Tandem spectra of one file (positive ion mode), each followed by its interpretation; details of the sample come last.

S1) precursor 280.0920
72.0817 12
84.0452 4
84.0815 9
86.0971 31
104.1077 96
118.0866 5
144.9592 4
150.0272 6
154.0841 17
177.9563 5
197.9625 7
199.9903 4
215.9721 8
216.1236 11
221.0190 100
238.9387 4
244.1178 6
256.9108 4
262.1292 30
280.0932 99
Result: [M+Na]+ of C8H20NO6P; best candidate, uncertain: Glycero-3-phosphocholine, C[N+](C)(C)CCOP(=O)([O-])OCC(O)CO. Class: Glycerophospholipids. (p = 0.63). Observed at 25 s.
Peaks:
- 72.0817: C4H10N+
- 84.0452: C4H6NO+ (C4H14NaO5P lost)
- 84.0815: C5H10N+ (C3H10NaO6P lost)
- 86.0971: C5H12N+ (C3H8NaO6P lost)
- 104.1077: C5H14NO+ (C3H6NaO5P lost)
- 118.0866: C5H12NO2+ (C3H8NaO4P lost)
- 154.0841: C6H13NNaO2+ (C2H7O4P lost)
- 221.0190: C5H11NaO6P+ (C3H9N lost)
- 280.0932: C8H20NNaO6P+ (precursor)
Possible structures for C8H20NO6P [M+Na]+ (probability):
- Glycero-3-phosphocholine, C[N+](C)(C)CCOP(=O)([O-])OCC(O)CO 0.63
- beta-glycerylphosphocholine, C[N+](C)(C)CCOP(=O)([O-])OC(CO)CO 0.08
- not listed 0.29

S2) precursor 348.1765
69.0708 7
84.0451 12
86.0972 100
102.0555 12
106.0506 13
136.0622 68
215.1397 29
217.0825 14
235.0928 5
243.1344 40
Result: [M+H]+ of C14H25N3O7; a weak lead is Ile-Glu-Ser, CCC(C)C(N)C(=O)NC(CCC(=O)O)C(=O)NC(CO)C(=O)O or something close to it. (p = 0.56). Observed at 29 s.
Peaks:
- 69.0708: C5H9+
- 84.0451: C4H6NO+
- 86.0972: C5H12N+
- 102.0555: C4H8NO2+
- 106.0506: C3H8NO3+
- 136.0622: C4H10NO4+
- 215.1397: C10H19N2O3+ (C4H7NO4 lost)
- 217.0825: C8H13N2O5+ (C6H13NO2 lost)
- 235.0928: C8H15N2O6+ (C6H11NO lost)
- 243.1344: C11H19N2O4+ (C3H7NO3 lost)
Possible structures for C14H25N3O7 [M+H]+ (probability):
- Ile-Glu-Ser, CCC(C)C(N)C(=O)NC(CCC(=O)O)C(=O)NC(CO)C(=O)O 0.56
- Leu-Glu-Ser, CC(C)CC(N)C(=O)NC(CCC(=O)O)C(=O)NC(CO)C(=O)O 0.05
- not listed 0.39

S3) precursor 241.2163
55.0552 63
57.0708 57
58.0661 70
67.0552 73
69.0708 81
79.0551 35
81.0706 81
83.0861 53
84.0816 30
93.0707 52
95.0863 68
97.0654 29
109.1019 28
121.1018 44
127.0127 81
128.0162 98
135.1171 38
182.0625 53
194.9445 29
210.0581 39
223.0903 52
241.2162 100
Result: Fragments with one fitting formula: 109.1019 C8H13+, 97.0654 C6H9O+, 95.0863 C7H11+, 83.0861 C6H11+, 81.0706 C6H9+, 69.0708 C5H9+, 67.0552 C5H7+, 57.0708 C4H9+, 55.0552 C4H7+. Observed at 34 s.

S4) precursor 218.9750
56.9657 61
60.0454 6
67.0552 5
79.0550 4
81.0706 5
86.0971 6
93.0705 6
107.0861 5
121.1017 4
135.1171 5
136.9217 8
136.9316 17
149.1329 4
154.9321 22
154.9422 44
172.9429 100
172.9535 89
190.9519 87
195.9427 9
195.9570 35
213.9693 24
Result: Reads as inorganic or metal-containing ion. (p = 0.80). Observed at 38 s.

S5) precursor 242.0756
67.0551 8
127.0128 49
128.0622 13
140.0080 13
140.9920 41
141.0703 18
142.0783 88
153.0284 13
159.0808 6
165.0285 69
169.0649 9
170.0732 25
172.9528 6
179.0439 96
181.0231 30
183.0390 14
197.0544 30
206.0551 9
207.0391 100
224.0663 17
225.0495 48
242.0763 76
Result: Ion formula C12H15ClNO2+; adduct and structure open. What was isolated is the M+2 isotope of that ion. Observed at 42 s.

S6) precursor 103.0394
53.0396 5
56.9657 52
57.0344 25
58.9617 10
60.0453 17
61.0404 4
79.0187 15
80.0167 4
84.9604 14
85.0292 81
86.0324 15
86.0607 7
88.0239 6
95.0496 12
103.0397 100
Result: Ion formula C4H7O3+; adduct and structure open. May be an in-source fragment. Observed at 43 s.

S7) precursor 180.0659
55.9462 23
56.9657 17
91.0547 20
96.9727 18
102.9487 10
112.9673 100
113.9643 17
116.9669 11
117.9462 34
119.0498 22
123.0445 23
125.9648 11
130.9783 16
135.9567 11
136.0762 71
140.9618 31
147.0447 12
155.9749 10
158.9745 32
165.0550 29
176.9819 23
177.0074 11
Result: Ion formula C9H10NO3+; adduct and structure open. This scan alone may not settle the call. Much of the strong signal is not assigned to this ion. Observed at 44 s.

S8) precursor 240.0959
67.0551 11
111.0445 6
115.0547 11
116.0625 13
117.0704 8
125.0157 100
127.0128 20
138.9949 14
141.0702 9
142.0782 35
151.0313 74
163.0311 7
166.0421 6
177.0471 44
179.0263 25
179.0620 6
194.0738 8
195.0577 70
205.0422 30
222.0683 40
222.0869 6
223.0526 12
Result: [M+H]+ of C13H16ClNO, probably Ketamine, CNC1(c2ccccc2Cl)CCCCC1=O. What was isolated is the M+2 isotope of that ion. (p = 0.73). Observed at 57 s.

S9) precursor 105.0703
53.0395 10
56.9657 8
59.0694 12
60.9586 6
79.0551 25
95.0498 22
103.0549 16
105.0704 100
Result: Ion formula C8H9+; adduct and structure open. Observed at 61 s.

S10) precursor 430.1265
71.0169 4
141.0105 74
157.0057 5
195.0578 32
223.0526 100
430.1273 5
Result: Tentative formulas, best first: C19H25ClNO8+ (80% of fragment height). Observed at 64 s.

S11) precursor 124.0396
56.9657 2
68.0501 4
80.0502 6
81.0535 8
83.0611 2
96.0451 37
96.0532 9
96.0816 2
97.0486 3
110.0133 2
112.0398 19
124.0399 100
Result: Likely formula C6H5NO2 ([M+H]+, ion C6H6NO2+). (p = 0.82). Observed at 66 s.
Peaks:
- 68.0501: C4H6N+ (C2O2 lost)
- 80.0502: C5H6N+ (CO2 lost)
- 96.0451: C5H6NO+ (CO lost)
- 124.0399: C6H6NO2+ (precursor)
Possible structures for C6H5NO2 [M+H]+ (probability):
- nicotinic acid, O=C(O)c1cccnc1 0.11
- 1H-azepine-2,3-dione, O=c1cccc[nH]c1=O 0.03
- not listed 0.86

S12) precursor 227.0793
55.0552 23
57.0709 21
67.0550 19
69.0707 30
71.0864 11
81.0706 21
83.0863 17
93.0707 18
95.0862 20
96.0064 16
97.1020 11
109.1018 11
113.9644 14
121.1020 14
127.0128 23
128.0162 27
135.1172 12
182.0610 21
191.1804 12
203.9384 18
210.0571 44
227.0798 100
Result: Ion formula C11H12N2NaO2+; adduct and structure open. Observed at 72 s.

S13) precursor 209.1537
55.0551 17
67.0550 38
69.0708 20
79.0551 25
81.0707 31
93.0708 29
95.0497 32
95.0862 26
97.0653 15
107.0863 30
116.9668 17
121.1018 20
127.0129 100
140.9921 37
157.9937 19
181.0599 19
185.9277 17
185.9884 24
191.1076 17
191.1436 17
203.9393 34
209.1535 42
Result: Neutral losses: H2O to 191.1436. Fragments with one fitting formula: 121.1018 C9H13+, 107.0863 C8H11+, 97.0653 C6H9O+, 95.0862 C7H11+, 95.0497 C6H7O+, 93.0708 C7H9+, 81.0707 C6H9+, 79.0551 C6H7+, 69.0708 C5H9+, 67.0550 C5H7+, 55.0551 C4H7+. Observed at 74 s.

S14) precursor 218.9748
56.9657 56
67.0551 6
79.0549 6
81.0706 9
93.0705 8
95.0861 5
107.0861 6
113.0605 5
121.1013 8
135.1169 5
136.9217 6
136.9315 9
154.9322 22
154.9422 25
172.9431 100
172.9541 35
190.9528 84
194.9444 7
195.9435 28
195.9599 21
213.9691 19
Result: Reads as inorganic or metal-containing ion. (p = 0.80). Observed at 83 s.

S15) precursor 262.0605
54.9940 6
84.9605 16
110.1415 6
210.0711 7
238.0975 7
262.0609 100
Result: Ion formula C12H14ClNNaO2+; adduct and structure open. Another ion of the same compound would help confirm this. Observed at 96 s.

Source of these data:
Acquired on: Q Exactive Plus
Preparation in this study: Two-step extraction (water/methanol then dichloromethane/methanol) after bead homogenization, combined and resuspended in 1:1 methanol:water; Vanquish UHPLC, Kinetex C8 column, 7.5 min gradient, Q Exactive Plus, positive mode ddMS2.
Run type: pooled QC
Method: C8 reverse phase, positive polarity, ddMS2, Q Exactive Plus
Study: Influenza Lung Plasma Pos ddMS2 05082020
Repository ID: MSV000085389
